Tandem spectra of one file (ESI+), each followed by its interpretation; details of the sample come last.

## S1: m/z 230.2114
230.212 100 = precursor, 207.018 8, 195.102 5, 189.007 7, 167.107 4, 167.071 6, 130.123 49 = C7H16NO+ (loss of C6H12O), 123.081 4, 109.065 4 = C7H9O+ (loss of C6H19NO), 97.065 14 = C6H9O+ (loss of C7H19NO), 95.086 4 = C7H11+ (loss of C6H17NO2), 95.049 5 = C6H7O+ (loss of C7H21NO), 90.091 30 = C4H12NO+ (loss of C9H16O), 86.097 4 = C5H12N+ (loss of C8H16O2), 85.065 8 = C5H9O+ (loss of C8H19NO), 81.070 5 = C6H9+ (loss of C7H19NO2), 70.066 4 = C4H8N+ (loss of C9H20O2), 56.965 4
Likely formula C13H27NO2 ([M+H]+, ion C13H28NO2+). Retention 38 s.

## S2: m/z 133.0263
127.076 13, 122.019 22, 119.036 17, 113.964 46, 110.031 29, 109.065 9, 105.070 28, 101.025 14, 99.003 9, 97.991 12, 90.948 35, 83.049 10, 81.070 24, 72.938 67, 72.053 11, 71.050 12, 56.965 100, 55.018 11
The ion is C6H6NaO2+. This ion alone may not settle the call. Much of the strong signal is not assigned to this ion. Retention 39 s.

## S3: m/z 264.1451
229.108 59 = C11H17O5+ (loss of H2O + NH3), 211.097 66 = C11H15O4+ (loss of 2 H2O + NH3), 201.043 31, 197.081 35 = C10H13O4+ (loss of CH9NO2), 193.123 16, 193.085 17 = C11H13O3+ (loss of H9NO3), 183.101 56 = C10H15O3+ (loss of CH7NO3), 169.086 94 = C9H13O3+ (loss of C2H9NO3), 165.091 31 = C10H13O2+ (loss of CH9NO4), 151.075 43 = C9H11O2+ (loss of C2H11NO4), 123.081 27, 120.058 100 = C8H8O+•, 109.065 28 = C7H9O+ (loss of C4H13NO5), 99.044 27 = C5H7O2+ (loss of C6H15NO4), 97.065 34 = C6H9O+ (loss of C5H13NO5), 95.049 17 = C6H7O+ (loss of C5H15NO5), 81.070 27 = C6H9+ (loss of C5H13NO6), 73.029 31 = C3H5O2+ (loss of C8H17NO4)
Best ion formula, uncertain: C11H22NO6+. This ion alone may not settle the call. Retention 42 s.

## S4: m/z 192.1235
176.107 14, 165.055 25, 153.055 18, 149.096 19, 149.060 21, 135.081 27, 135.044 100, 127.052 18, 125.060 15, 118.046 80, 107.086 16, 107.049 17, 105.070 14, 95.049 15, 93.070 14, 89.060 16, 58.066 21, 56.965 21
Best ion formula, uncertain: C8H18NO4+. This ion alone may not settle the call. Much of the strong signal is not assigned to this ion. Retention 53 s.

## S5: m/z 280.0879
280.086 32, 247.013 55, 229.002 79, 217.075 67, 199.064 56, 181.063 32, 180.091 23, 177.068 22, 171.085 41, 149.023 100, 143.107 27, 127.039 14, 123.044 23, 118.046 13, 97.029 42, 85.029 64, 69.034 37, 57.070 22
Small ions: 69.034 C4H5O+, 57.070 C4H9+. No formula scored well. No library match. Retention 53 s.

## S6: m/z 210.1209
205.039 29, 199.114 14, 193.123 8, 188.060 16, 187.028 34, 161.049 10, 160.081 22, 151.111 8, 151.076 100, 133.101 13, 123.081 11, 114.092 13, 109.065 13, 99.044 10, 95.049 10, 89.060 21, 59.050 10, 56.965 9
Small ions: 114.092 C6H12NO+, 89.060 C4H9O2+, 59.050 C3H7O+. Often a marker: 89.060 (polyethylene glycol unit); isomers are possible. No formula scored well. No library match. Retention 65 s.

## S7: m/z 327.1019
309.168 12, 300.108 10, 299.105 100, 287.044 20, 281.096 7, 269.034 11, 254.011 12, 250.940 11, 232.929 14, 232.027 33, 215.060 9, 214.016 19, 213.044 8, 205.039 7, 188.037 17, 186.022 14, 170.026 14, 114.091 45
Formula candidates: C14H19N2O5S+, score 0.20. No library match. Retention 67 s.

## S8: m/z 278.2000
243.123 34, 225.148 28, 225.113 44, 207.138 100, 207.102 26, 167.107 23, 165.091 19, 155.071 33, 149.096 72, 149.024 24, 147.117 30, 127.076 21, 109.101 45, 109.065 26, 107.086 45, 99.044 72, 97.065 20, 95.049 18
No formula scored well. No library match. Retention 91 s.

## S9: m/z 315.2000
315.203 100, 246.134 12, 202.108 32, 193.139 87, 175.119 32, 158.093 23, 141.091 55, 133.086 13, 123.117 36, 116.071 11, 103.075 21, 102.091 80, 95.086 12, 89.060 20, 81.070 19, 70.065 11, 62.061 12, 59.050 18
Small ions: 123.117 C9H15+, 116.071 C5H10NO2+, 95.086 C7H11+, 89.060 C4H9O2+, 81.070 C6H9+, 70.065 C4H8N+, 62.061 C2H8NO+, 59.050 C3H7O+. Often a marker: 89.060 (polyethylene glycol unit); isomers are possible. No formula scored well. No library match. Retention 117 s.

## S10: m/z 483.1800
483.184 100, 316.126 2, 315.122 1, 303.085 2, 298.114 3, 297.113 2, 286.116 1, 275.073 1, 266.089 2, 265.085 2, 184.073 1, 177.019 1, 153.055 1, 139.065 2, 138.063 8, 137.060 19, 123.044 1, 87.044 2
Small ions: 153.055 C8H9O3+, 87.044 C4H7O2+. Formula candidates: C22H31N2O8S+, score 0.12. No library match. Retention 131 s.

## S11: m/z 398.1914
267.153 6, 266.150 100 = C13H20N3O3+ (loss of C5H8O4), 248.139 25 = C13H18N3O2+ (loss of C5H10O5), 150.066 6 = C7H8N3O+, 145.050 3, 136.051 5 = C6H6N3O+, 127.039 5 = C6H7O3+, 103.039 4, 85.029 3
Best ion formula, uncertain: C18H28N3O7+. This ion alone may not settle the call. Retention 135 s.

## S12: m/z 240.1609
240.159 49 = precursor, 222.149 100 = C13H20NO2+ (loss of H2O), 221.154 30, 221.118 22, 194.153 29 = C12H20NO+ (loss of CH2O2), 193.159 24, 154.123 71 = C9H16NO+ (loss of C4H6O2), 153.091 27 = C9H13O2+ (loss of C4H9NO), 141.091 27 = C8H13O2+ (loss of C5H9NO), 125.096 30, 123.081 19, 109.065 21 = C7H9O+ (loss of C6H13NO2), 107.086 21 = C8H11+ (loss of C5H11NO3), 99.044 29 = C5H7O2+ (loss of C8H15NO), 95.086 19 = C7H11+ (loss of C6H11NO3), 95.049 17 = C6H7O+ (loss of C7H15NO2), 87.044 18 = C4H7O2+ (loss of C9H15NO), 81.070 18 = C6H9+ (loss of C7H13NO3)
Likely formula C13H21NO3 ([M+H]+, ion C13H22NO3+). Retention 186 s.

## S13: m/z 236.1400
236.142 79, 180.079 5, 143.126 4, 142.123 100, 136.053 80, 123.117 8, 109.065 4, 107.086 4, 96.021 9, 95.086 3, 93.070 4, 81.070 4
Small ions: 123.117 C9H15+. Formula candidates: C12H18N3O2+, score 0.11. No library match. Retention 202 s.

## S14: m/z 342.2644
342.264 100 = precursor, 307.190 4, 289.180 4, 210.222 8 = C14H28N+ (loss of C5H8O4), 159.065 16 = C7H11O4+ (loss of C12H25N), 153.091 4 = C9H13O2+ (loss of C10H23NO2), 127.076 4 = C7H11O2+, 125.096 4, 111.117 5 = C8H15+, 109.065 5 = C7H9O+, 107.085 4 = C8H11+, 99.044 13 = C5H7O2+, 97.101 5 = C7H13+, 95.086 4 = C7H11+, 93.070 4 = C7H9+, 83.086 6 = C6H11+, 81.070 4 = C6H9+, 69.070 21 = C5H9+
Best ion formula, uncertain: C19H36NO4+. Retention 215 s.

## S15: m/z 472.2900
472.293 37 = precursor, 261.042 10, 258.170 79 = C13H24NO4+, 247.026 10, 216.123 100 = C10H18NO4+, 201.112 12 = C10H17O4+, 159.065 27 = C7H11O4+, 145.050 10 = C6H9O4+, 125.096 11, 123.117 48 = C9H15+, 115.039 11 = C5H7O3+, 109.065 7 = C7H9O+, 102.091 14, 101.023 20 = C4H5O3+, 99.044 15 = C5H7O2+, 95.086 9 = C7H11+, 84.081 14, 81.070 21 = C6H9+
Best ion formula, uncertain: C24H42NO8+. This scan alone may not settle the call. Retention 223 s.

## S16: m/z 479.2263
479.223 100 = precursor, 249.110 5 = C12H18NaO4+, 163.112 6 = C11H15O+, 149.096 5 = C10H13O+, 133.101 5 = C10H13+, 125.096 15, 123.081 5, 121.101 6, 109.101 6 = C8H13+, 109.065 6 = C7H9O+, 107.086 7 = C8H11+, 105.070 5 = C8H9+, 99.044 7 = C5H7O2+, 95.086 7 = C7H11+, 93.070 5 = C7H9+, 83.049 8 = C5H7O+, 81.070 5 = C6H9+, 59.050 15 = C3H7O+
Best ion formula, uncertain: C23H36NaO9+. This scan alone may not settle the call. Retention 253 s.

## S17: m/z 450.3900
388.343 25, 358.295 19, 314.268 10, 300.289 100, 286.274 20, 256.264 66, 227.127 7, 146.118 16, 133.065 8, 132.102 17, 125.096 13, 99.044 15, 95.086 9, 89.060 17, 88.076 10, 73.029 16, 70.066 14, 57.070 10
Small ions: 99.044 C5H7O2+, 95.086 C7H11+, 89.060 C4H9O2+, 88.076 C4H10NO+, 73.029 C3H5O2+, 70.066 C4H8N+, 57.070 C4H9+. Often a marker: 89.060 (polyethylene glycol unit); isomers are possible. No formula scored well. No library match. Retention 274 s.

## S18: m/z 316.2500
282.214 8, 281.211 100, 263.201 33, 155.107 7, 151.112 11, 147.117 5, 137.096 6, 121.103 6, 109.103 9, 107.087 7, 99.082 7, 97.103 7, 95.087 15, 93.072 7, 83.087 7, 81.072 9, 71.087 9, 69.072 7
Formula candidates: C17H34NO4+, score 0.09. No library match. Retention 295 s.

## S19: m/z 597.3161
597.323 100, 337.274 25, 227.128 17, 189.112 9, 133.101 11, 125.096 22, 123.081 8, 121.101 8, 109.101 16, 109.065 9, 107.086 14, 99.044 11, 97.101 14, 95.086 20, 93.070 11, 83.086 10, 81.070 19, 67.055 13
Small ions: 133.101 C10H13+, 109.101 C8H13+, 107.086 C8H11+, 99.044 C5H7O2+, 97.101 C7H13+, 95.086 C7H11+, 93.070 C7H9+, 83.086 C6H11+, 81.070 C6H9+, 67.055 C5H7+. No formula scored well. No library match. Retention 296 s.

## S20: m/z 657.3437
469.244 25, 415.233 18 = C21H35O8+, 397.223 24 = C21H33O7+, 227.128 100 = C12H19O4+, 189.112 51 = C9H17O4+, 171.102 13 = C9H15O3+, 153.091 16 = C9H13O2+, 133.101 18 = C10H13+, 125.096 75, 109.101 18 = C8H13+, 107.086 26 = C8H11+, 97.101 50 = C7H13+, 95.086 16 = C7H11+, 93.070 16 = C7H9+, 83.086 20 = C6H11+, 81.070 17 = C6H9+, 67.055 13 = C5H7+, 55.055 14 = C4H7+
Best ion formula, uncertain: C31H54NaO13+. This ion alone may not settle the call. Retention 296 s.

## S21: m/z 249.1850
249.185 100 = precursor, 194.126 3, 193.122 64 = C12H17O2+ (piece *c1cc(C(C)=O)cc(C(C)(C)C)c1O), 137.060 10 = C8H9O2+ (loss of C8H16), 81.070 3 = C6H9+ (loss of C10H16O2), 57.070 17 = C4H9+ (piece *C(C)(C)C)
Likely 3',5'-Bis(tert-butyl)-4'-hydroxyacetophenone, CC(=O)c1cc(C(C)(C)C)c(O)c(C(C)(C)C)c1 (C16H24O2, [M+H]+). Retention 313 s.
Candidates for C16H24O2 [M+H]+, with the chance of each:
3',5'-Bis(tert-butyl)-4'-hydroxyacetophenone, CC(=O)c1cc(C(C)(C)C)c(O)c(C(C)(C)C)c1 0.75
1-(3,5-ditert-butyl-2-hydroxyphenyl)ethanone, CC(=O)c1cc(C(C)(C)C)cc(C(C)(C)C)c1O 0.03
7-tert-butyl-2,2,8-trimethyl-3,4-dihydrochromen-6-ol, Cc1c2c(cc(O)c1C(C)(C)C)CCC(C)(C)O2 0.03
none of these 0.19

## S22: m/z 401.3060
401.305 57 = precursor, 312.298 46, 311.294 100, 227.128 18, 189.113 20, 175.097 22, 125.096 31, 111.081 21 = C7H11O+, 109.101 16 = C8H13+, 107.086 14 = C8H11+, 97.101 30 = C7H13+, 95.086 21 = C7H11+, 93.070 16 = C7H9+, 83.086 49 = C6H11+, 81.070 24 = C6H9+, 69.070 15 = C5H9+, 57.070 14 = C4H9+, 55.055 15 = C4H7+
Best ion formula, uncertain: C26H41O3+. Retention 315 s.
Candidates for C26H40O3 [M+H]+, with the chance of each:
Inecalcitol, CC(CC#CC(C)(C)O)C1CCC2C(=CC=C3CC(O)CC(O)C3)CCCC21C 0.21
CCC(=O)CCC(C)C1CCC2C3C(=O)C=C4CC(O)CCC4(C)C3CCC12C (in silico) 0.05
CC(=O)C(C)CC(C)C1CCC2C3C(=O)CC4CC(=O)CCC4(C)C3CCC12C 0.05
CC=C1C(=O)C2C(CCC3(C)C(C(C)CCC=O)CCC23)C2(C)CCC(O)CC12 0.04
none of these 0.65

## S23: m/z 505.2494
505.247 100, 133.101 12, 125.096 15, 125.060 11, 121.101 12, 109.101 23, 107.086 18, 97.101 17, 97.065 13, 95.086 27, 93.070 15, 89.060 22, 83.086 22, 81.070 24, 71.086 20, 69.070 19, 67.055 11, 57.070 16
Small ions: 133.101 C10H13+, 109.101 C8H13+, 107.086 C8H11+, 97.101 C7H13+, 97.065 C6H9O+, 95.086 C7H11+, 93.070 C7H9+, 89.060 C4H9O2+, 83.086 C6H11+, 81.070 C6H9+, 71.086 C5H11+, 69.070 C5H9+, 67.055 C5H7+, 57.070 C4H9+. Often a marker: 89.060 (polyethylene glycol unit); isomers are possible. Formula candidates: C20H41O14+, score 0.37. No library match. Retention 317 s.

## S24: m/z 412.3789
412.379 100 = precursor, 312.289 72 = C19H38NO2+ (loss of C6H12O), 272.258 15 = C16H34NO2+ (loss of C9H16O), 255.232 53 = C16H31O2+ (loss of C9H19NO), 123.117 15 = C9H15+, 109.101 18 = C8H13+, 102.091 17 = C5H12NO+, 97.101 14 = C7H13+, 97.065 14 = C6H9O+, 95.086 28 = C7H11+, 93.070 14 = C7H9+, 89.060 17, 83.086 17 = C6H11+, 81.070 32 = C6H9+, 71.086 18 = C5H11+, 69.070 17 = C5H9+, 62.061 17 = C2H8NO+, 57.070 21 = C4H9+
Best ion formula, uncertain: C25H50NO3+. Retention 318 s.

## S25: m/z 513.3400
245.138 32 = C12H21O5+, 227.128 64 = C12H19O4+, 189.112 56 = C9H17O4+, 133.086 50, 125.096 76, 121.101 26, 109.101 35 = C8H13+, 107.086 28 = C8H11+, 97.101 63 = C7H13+, 95.086 40 = C7H11+, 89.060 100, 85.101 78 = C6H13+, 83.086 46 = C6H11+, 81.070 40 = C6H9+, 71.086 74 = C5H11+, 69.070 25 = C5H9+, 67.055 27 = C5H7+, 57.070 88 = C4H9+
Best ion formula, uncertain: C28H49O8+. This ion alone may not settle the call. Retention 318 s.

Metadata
Species: Homo sapiens
Instrument: Q Exactive
Sample metadata: extract: ethanol-water (9:1); clinical group: healthy; material: arm skin; method: C18 positive ESI, Q Exactive
Dataset: Amerindians UrbanizationGradient
MassIVE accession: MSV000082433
